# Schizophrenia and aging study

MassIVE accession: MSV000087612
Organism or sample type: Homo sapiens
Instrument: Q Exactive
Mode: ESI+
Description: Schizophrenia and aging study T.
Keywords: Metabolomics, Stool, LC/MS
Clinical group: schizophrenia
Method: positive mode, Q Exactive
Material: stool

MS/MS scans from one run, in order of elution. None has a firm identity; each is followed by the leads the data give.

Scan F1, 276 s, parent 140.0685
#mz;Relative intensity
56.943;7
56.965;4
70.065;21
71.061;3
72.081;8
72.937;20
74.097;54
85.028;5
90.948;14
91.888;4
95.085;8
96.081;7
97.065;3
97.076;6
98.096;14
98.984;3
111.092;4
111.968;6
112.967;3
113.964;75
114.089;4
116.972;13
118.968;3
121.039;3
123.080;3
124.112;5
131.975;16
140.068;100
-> By mass alone: 72.081 C4H10N+, 70.065 C4H8N+.

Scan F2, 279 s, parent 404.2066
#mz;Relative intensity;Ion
66.947;4;
67.055;6;C5H7+
69.034;7;C4H5O+
71.049;5;C4H7O+
81.034;6;C5H5O+
81.070;6;C6H9+
91.888;7;
91.890;5;
93.070;7;C7H9+
95.085;6;C7H11+
97.065;7;C6H9O+
99.044;4;C5H7O2+
105.070;100;C8H9+
106.073;11;
107.086;7;C8H11+
111.044;6;C6H7O2+
111.080;4;C7H11O+
119.049;36;C8H7O+
121.065;27;C8H9O+
121.102;7;C9H13+
135.081;7;C9H11O+
137.060;5;C8H9O2+
147.066;6;C6H11O4+
148.842;4;
267.123;7;C14H19O5+
333.016;6;
369.386;5;
369.696;5;
-> Best ion formula, uncertain: C22H30NO6+. (p = 0.59).
Structure candidates for C22H26O6 [M+NH4]+, most likely first: 12% Cc1ccc(C2OC3COC(c4ccc(C)cc4)OC3C(C(O)CO)O2)cc1; 88% not listed

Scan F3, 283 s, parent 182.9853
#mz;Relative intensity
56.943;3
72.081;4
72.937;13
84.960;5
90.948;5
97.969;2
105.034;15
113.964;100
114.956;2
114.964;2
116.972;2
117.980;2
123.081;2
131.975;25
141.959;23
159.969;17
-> Reads as inorganic or metal-containing ion. (p = 0.80)

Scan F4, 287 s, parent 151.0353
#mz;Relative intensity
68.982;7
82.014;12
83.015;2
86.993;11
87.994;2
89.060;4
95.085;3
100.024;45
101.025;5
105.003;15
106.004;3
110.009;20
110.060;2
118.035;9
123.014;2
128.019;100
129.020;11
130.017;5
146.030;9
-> Probably not a sample metabolite as such: magnesium adduct ion, MgC5H7N2O2+. (p = 0.79)

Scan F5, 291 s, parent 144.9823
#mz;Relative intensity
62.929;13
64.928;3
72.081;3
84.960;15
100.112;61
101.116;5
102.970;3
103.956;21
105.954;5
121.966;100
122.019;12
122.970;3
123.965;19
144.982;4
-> Reads as inorganic or metal-containing ion. (p = 0.80)

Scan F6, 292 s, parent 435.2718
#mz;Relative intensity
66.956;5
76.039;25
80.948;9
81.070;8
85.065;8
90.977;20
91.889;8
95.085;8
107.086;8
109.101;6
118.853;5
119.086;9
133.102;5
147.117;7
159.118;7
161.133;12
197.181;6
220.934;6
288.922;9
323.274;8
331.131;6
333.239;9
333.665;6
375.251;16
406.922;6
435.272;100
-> Best ion formula, uncertain: C23H40NaO6+. This scan alone may not settle the call.

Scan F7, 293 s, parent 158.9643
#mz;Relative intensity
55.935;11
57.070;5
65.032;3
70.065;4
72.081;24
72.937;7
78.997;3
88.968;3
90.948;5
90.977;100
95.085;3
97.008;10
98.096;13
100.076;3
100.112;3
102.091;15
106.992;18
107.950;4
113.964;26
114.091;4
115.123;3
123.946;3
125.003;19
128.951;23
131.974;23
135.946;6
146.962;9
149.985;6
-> Reads as inorganic or metal-containing ion. (p = 0.80)

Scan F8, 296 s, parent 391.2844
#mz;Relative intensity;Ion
57.070;8;C4H9+
71.086;14;C5H11+
81.070;13;C6H9+
93.070;6;C7H9+
95.085;13;C7H11+
107.086;8;C8H11+
109.101;9;C8H13+
121.101;8;C9H13+
133.101;7;C10H13+
135.117;11;C10H15+
147.117;9;C11H15+
149.023;83;C8H5O3+
149.133;10;C11H17+
150.027;7;
161.132;10;C12H17+
163.148;7;C12H19+
167.034;7;C8H7O4+
175.148;8;C13H19+
195.138;8;C12H19O2+
215.179;14;C16H23+
221.153;8;C14H21O2+
243.211;6;C18H27+
247.169;9;C16H23O2+
261.185;6;C17H25O2+
321.257;6;
339.268;14;
357.279;100;
358.282;14;
-> Composition C24H39O4+; not identified further. Possibly formed in the source. (p = 1.00)

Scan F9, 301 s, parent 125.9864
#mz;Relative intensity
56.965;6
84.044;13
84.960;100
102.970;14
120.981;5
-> Probably not a sample metabolite as such: calcium adduct ion, CaC3H4NO2+. (p = 0.65)

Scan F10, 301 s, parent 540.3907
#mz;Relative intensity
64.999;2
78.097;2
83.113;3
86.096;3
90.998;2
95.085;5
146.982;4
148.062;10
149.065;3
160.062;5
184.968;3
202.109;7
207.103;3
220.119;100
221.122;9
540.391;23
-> By mass alone: 148.062 C6H6N5+. Ranked ion formulas (unconfirmed): C31H50N5O3+, score 0.10.

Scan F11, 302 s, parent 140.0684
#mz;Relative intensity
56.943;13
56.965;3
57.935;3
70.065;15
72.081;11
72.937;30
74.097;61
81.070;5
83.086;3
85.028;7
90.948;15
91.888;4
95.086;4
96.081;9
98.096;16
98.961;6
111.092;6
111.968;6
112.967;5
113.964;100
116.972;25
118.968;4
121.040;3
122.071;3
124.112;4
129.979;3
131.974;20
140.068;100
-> By mass alone: 72.081 C4H10N+, 70.065 C4H8N+.

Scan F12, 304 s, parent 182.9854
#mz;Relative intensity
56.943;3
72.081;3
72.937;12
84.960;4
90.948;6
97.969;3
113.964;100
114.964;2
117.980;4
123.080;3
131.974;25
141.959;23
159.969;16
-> Reads as inorganic or metal-containing ion. (p = 0.80)

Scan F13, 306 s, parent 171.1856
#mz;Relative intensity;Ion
55.055;3;
72.045;10;
72.081;2;
83.086;5;C6H11+ (loss of C4H12N2)
86.096;3;
88.953;15;
89.071;20;
93.070;2;
100.112;100;C6H14N+ (loss of C4H9N)
101.115;7;
106.963;3;
107.085;2;
109.101;4;
111.081;7;
122.019;7;
125.096;4;
128.143;9;C8H18N+ (loss of C2H5N)
130.967;6;
131.930;2;
132.004;6;
142.147;6;
148.977;7;
150.014;15;
171.186;4;C10H23N2+ precursor
-> Ion C10H23N2+, likely [M+H]+ of C10H22N2; structure open. (p = 0.84)

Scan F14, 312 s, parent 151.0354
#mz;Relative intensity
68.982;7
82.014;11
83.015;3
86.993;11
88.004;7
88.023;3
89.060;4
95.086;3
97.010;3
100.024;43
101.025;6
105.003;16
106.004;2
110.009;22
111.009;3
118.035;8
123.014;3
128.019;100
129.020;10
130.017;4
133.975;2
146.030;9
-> Probably not a sample metabolite as such: magnesium adduct ion, MgC5H7N2O2+. (p = 0.79)

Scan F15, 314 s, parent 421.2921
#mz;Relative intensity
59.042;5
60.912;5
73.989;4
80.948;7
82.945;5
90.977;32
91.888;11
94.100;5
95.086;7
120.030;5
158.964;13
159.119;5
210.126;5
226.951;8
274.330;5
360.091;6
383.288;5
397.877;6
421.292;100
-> Best ion formula, uncertain: C23H42NaO5+. This scan alone may not settle the call.
